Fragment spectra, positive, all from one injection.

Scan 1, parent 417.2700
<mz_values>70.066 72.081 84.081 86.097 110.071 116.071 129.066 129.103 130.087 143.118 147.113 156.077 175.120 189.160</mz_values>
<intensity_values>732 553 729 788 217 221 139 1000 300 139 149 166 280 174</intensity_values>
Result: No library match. Ranked ion formulas (unconfirmed): C19H37N4O6+ (score 0.09, explains 96%). Fragments with one fitting formula: 156.077 C6H10N3O2+, 147.113 C6H15N2O2+, 143.118 C7H15N2O+, 130.087 C6H12NO2+, 129.066 C5H9N2O2+, 116.071 C5H10NO2+, 110.071 C5H8N3+, 86.097 C5H12N+, 84.081 C5H10N+, 72.081 C4H10N+, 70.066 C4H8N+. Retention time: 0.4 min.

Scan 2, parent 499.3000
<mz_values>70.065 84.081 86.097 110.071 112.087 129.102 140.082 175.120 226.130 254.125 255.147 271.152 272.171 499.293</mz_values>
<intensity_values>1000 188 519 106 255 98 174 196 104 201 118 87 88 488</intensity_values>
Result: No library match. No formula scored well. Fragments with one fitting formula: 140.082 C6H10N3O+, 112.087 C5H10N3+, 110.071 C5H8N3+, 86.097 C5H12N+, 84.081 C5H10N+, 70.065 C4H8N+. Retention time: 0.8 min.

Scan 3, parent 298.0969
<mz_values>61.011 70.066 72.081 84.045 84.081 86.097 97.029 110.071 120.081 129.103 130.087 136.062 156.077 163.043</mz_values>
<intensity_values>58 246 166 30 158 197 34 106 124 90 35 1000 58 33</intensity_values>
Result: Likely 5'-methylthioadenosine, CSCC1OC(n2cnc3c(N)ncnc32)C(O)C1O (C11H15N5O3S, [M+H]+). Retention time: 0.9 min.
Structure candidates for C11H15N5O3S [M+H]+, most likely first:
  5'-methylthioadenosine, CSCC1OC(n2cnc3c(N)ncnc32)C(O)C1O, p=87%
  not listed, p=13%
Assigned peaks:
  61.011 C2H5S+
  70.066 C4H8N+
  72.081 C4H10N+
  84.081 C5H10N+
  86.097 C5H12N+
  110.071 C5H8N3+
  120.081 C8H10N+
  136.062 C5H6N5+ protonated adenine
  156.077 C6H10N3O2+

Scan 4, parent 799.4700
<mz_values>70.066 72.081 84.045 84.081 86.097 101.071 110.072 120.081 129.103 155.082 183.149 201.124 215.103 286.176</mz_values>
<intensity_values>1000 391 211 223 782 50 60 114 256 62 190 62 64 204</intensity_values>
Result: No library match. No formula scored well. Fragments with one fitting formula: 155.082 C7H11N2O2+, 120.081 C8H10N+, 110.072 C5H8N3+, 86.097 C5H12N+, 84.081 C5H10N+, 84.045 C4H6NO+, 72.081 C4H10N+, 70.066 C4H8N+. Retention time: 3.3 min.

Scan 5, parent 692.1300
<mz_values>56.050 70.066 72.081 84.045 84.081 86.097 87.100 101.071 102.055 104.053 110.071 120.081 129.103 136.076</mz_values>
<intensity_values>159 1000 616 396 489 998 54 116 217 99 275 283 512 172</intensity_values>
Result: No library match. No formula scored well. Fragments with one fitting formula: 136.076 C8H10NO+, 120.081 C8H10N+, 110.071 C5H8N3+, 102.055 C4H8NO2+, 101.071 C4H9N2O+, 86.097 C5H12N+, 84.081 C5H10N+, 84.045 C4H6NO+, 72.081 C4H10N+, 70.066 C4H8N+, 56.050 C3H6N+. Retention time: 4.5 min.

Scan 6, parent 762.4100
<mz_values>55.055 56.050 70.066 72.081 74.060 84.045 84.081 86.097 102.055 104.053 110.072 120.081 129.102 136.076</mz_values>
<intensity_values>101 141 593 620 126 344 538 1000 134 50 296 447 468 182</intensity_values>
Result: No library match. No formula scored well. Fragments with one fitting formula: 136.076 C8H10NO+, 120.081 C8H10N+, 110.072 C5H8N3+, 102.055 C4H8NO2+, 86.097 C5H12N+, 84.081 C5H10N+, 84.045 C4H6NO+, 74.060 C3H8NO+, 72.081 C4H10N+, 70.066 C4H8N+, 56.050 C3H6N+, 55.055 C4H7+. Retention time: 4.6 min.

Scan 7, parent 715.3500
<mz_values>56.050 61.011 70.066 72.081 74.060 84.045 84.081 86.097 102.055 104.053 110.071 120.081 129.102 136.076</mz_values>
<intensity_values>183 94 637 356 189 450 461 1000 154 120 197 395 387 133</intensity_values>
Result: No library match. No formula scored well. Fragments with one fitting formula: 136.076 C8H10NO+, 120.081 C8H10N+, 110.071 C5H8N3+, 102.055 C4H8NO2+, 86.097 C5H12N+, 84.081 C5H10N+, 84.045 C4H6NO+, 74.060 C3H8NO+, 72.081 C4H10N+, 70.066 C4H8N+, 56.050 C3H6N+. Retention time: 4.6 min.

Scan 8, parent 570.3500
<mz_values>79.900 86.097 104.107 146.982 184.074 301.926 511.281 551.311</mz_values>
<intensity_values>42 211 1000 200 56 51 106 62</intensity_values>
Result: A weak lead: LPC 20:2, C28H54NO7P, [M+Na]+. Retention time: 6.8 min.
Assigned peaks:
  86.097 C5H12N+
  104.107 C5H14NO+
  146.982 C2H5NaO4P+
  511.281 C25H45NaO7P+

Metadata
Source: Mus musculus
Acquired on: Q Exactive
Method: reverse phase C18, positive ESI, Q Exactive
Extract: methanol-water (1:1)
Material: duodenum
Project: ABX 3D Mouse Plates 1-16
Repository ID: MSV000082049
